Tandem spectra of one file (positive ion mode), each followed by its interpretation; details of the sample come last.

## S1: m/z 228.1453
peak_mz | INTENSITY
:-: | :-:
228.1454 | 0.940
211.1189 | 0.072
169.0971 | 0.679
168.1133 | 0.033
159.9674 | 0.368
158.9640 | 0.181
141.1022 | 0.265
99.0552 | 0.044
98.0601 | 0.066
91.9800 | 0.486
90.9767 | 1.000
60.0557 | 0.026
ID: Tentative composition C9H18N5O2+. Some main peaks are unassigned, so the spectrum may be mixed. Collision energy 30.

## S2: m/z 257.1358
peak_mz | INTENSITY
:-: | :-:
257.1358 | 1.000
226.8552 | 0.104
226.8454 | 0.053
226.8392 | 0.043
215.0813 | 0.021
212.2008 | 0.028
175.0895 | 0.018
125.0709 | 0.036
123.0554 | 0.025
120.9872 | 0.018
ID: Tentative composition C9H17N6O3+. This ion alone may not settle the call. Collision energy 30.

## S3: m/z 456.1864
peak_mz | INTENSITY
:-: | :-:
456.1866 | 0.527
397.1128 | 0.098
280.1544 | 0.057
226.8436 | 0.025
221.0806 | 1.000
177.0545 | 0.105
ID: Ranked ion formulas (unconfirmed): C21H30NO10+ 0.87. If C21H30NO10+: main product ions: 397.1128 C18H21O10+, 280.1544 C15H22NO4+, 221.0806 C12H13O4+, 177.0545 C10H9O3+. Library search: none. Collision energy 30.

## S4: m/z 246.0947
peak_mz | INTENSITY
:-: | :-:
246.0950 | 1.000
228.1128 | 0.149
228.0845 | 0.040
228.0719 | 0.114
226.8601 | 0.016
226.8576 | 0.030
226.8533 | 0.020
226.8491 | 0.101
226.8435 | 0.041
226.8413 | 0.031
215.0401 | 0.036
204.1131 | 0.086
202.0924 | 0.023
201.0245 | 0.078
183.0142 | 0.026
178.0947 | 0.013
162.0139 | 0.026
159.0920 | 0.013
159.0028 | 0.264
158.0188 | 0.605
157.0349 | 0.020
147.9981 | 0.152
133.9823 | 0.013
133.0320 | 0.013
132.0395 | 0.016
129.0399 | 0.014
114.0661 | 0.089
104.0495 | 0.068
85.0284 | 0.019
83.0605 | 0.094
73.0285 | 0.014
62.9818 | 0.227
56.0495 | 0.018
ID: Small ions: 114.0661 C4H8N3O+, 104.0495 C7H6N+, 83.0605 C4H7N2+. No formula scored well. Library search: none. Collision energy 30.

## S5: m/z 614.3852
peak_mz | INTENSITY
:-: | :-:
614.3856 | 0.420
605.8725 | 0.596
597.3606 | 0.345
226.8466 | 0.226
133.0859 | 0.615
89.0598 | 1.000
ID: Small ions: 133.0859 C6H13O3+, 89.0598 C4H9O2+. Commonly read as 133.0859 (polyethylene glycol unit), 89.0598 (polyethylene glycol unit), though other structures fit. No formula scored well. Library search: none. Collision energy 30.

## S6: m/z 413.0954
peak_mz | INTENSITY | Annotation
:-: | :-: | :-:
413.0954 | 0.650 | C18H18N2NaO8+ (precursor)
278.0901 | 0.035 | 
254.1611 | 0.041 | 
237.0633 | 1.000 | C12H10N2NaO2+
226.8549 | 0.023 | 
226.8535 | 0.048 | 
226.8495 | 0.072 | 
226.8420 | 0.021 | 
215.0814 | 0.122 | C12H11N2O2+
195.1131 | 0.021 | 
160.0969 | 0.045 | 
144.1019 | 0.053 | 
90.9767 | 0.020 | 
80.9478 | 0.023 | 
ID: Likely formula C18H18N2O8 ([M+Na]+, ion C18H18N2NaO8+). Collision energy 30.

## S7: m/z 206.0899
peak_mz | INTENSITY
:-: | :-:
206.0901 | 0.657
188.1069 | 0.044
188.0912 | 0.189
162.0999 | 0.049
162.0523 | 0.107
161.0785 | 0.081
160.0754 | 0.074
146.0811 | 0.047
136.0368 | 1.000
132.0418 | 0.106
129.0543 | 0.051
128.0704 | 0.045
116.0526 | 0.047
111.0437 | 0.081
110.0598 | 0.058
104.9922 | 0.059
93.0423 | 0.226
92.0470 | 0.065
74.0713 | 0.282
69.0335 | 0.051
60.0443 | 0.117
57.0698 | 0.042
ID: Small ions: 129.0543 C6H9O3+, 111.0437 C6H7O2+, 110.0598 C6H8NO+, 74.0713 C2H8N3+, 69.0335 C4H5O+, 60.0443 C2H6NO+. No formula scored well. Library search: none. Collision energy 30.

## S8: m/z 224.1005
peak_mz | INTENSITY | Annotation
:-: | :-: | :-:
224.1023 | 0.109 | C8H15N3NaO3+ (precursor)
207.0571 | 0.043 | 
207.0381 | 0.021 | 
206.1025 | 0.063 | 
206.0903 | 0.094 | C8H13N3NaO2+ (H2O lost)
188.0919 | 0.031 | 
180.1110 | 0.025 | 
165.0546 | 0.023 | 
162.1003 | 0.055 | C7H13N3Na+ (CH2O3 lost)
136.0369 | 1.000 | C5H7NNaO2+ (C3H8N2O lost)
125.0153 | 0.036 | 
121.0650 | 0.021 | 
93.0700 | 0.029 | 
93.0424 | 0.115 | C3H6N2Na+
92.0471 | 0.057 | C4H7NNa+
60.0445 | 0.032 | 
ID: Likely formula C8H15N3O3 ([M+Na]+, ion C8H15N3NaO3+). Likely class: Carboxylic acids and derivatives. Collision energy 30.

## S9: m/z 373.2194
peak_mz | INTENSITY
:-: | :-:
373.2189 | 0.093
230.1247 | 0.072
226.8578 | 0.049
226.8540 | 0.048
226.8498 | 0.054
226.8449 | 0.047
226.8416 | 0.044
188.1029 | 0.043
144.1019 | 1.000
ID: Small ions: 144.1019 C7H14NO2+. No formula scored well. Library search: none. Collision energy 30.

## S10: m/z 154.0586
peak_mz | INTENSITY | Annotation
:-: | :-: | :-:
154.0587 | 0.251 | C4H9N3NaO2+ (precursor)
136.0481 | 1.000 | C4H7N3NaO+ (H2O lost)
ID: Likely formula C4H9N3O2 ([M+Na]+, ion C4H9N3NaO2+). Collision energy 30.
Candidates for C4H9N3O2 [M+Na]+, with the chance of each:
- Creatine, CN(CC(=O)O)C(=N)N 0.41
- 3-Guanidinopropionic acid, NC(N)=NCCC(=O)O 0.06
- none of these 0.53

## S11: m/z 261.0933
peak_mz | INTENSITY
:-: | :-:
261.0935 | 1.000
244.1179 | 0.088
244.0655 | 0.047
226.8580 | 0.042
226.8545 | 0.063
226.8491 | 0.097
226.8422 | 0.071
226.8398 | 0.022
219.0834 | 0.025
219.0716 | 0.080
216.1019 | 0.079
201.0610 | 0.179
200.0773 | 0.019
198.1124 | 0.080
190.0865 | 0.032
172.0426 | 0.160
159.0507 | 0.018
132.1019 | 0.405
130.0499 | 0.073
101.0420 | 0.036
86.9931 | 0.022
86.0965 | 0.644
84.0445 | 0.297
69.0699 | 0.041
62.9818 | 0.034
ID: Small ions: 69.0699 C5H9+. No formula scored well. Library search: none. Collision energy 30.

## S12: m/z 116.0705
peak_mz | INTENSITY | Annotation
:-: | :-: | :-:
116.0706 | 0.769 | C5H10NO2+ (precursor)
70.0652 | 1.000 | C4H8N+ (CH2O2 lost)
ID: Likely Proline, O=C(O)C1CCCN1 or a close isomer (C5H9NO2, [M+H]+). Likely class: Carboxylic acids and derivatives. Collision energy 30.
Candidates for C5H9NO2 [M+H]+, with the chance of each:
- Proline, O=C(O)C1CCCN1 0.46
- none of these 0.54

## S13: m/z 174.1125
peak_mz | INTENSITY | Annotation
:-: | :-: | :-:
174.1123 | 1.000 | C8H16NO3+ (precursor)
159.0677 | 0.015 | 
146.0600 | 0.014 | 
128.1069 | 0.039 | C7H14NO+ (CH2O2 lost)
128.0708 | 0.011 | C6H10NO2+ (C2H6O lost)
115.0389 | 0.011 | C5H7O3+ (C3H9N lost)
114.0549 | 0.009 | C5H8NO2+ (C3H8O lost)
101.0596 | 0.006 | C5H9O2+ (C3H7NO lost)
97.0286 | 0.007 | C5H5O2+ (C3H11NO lost)
85.0285 | 0.006 | C4H5O2+ (C4H11NO lost)
84.0808 | 0.006 | C5H10N+ (C3H6O3 lost)
83.0492 | 0.005 | C5H7O+ (C3H9NO2 lost)
82.0652 | 0.027 | C5H8N+ (C3H8O3 lost)
70.0652 | 0.009 | C4H8N+
61.0396 | 0.006 | 
ID: Likely formula C8H15NO3 ([M+H]+, ion C8H16NO3+). Collision energy 30.

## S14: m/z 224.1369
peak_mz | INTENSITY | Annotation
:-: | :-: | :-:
224.1373 | 0.468 | C9H19N3NaO2+ (precursor)
206.1024 | 0.117 | 
206.0901 | 0.081 | 
188.0918 | 0.052 | 
182.1023 | 0.026 | 
165.0547 | 0.021 | 
164.0917 | 0.032 | 
162.1001 | 0.047 | C7H13N3Na+ (C2H6O2 lost)
146.0814 | 0.022 | 
136.0369 | 1.000 | C5H7NNaO2+ (C4H12N2 lost)
129.0547 | 0.022 | 
128.0704 | 0.020 | 
111.0441 | 0.034 | 
93.0424 | 0.103 | C3H6N2Na+
92.0471 | 0.066 | C4H7NNa+
69.0335 | 0.021 | 
60.0445 | 0.049 | C2H6NO+
ID: Likely formula C9H19N3O2 ([M+Na]+, ion C9H19N3NaO2+). This ion alone may not settle the call. Collision energy 30.

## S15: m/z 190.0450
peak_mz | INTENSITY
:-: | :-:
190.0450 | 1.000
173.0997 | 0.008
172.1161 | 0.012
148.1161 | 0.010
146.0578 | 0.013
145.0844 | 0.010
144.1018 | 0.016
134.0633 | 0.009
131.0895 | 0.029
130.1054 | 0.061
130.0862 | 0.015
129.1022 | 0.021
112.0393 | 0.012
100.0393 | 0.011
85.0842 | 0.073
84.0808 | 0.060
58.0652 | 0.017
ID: Small ions: 112.0393 C5H6NO2+. No formula scored well. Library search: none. Collision energy 30.

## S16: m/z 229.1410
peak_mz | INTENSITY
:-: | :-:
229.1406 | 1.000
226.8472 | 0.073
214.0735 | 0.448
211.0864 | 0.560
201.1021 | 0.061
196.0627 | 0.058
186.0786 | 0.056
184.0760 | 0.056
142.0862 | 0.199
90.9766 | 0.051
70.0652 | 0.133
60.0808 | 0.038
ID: Small ions: 70.0652 C4H8N+, 60.0808 C3H10N+. Commonly read as 70.0652 (proline immonium), though other structures fit. No formula scored well. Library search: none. Collision energy 30.
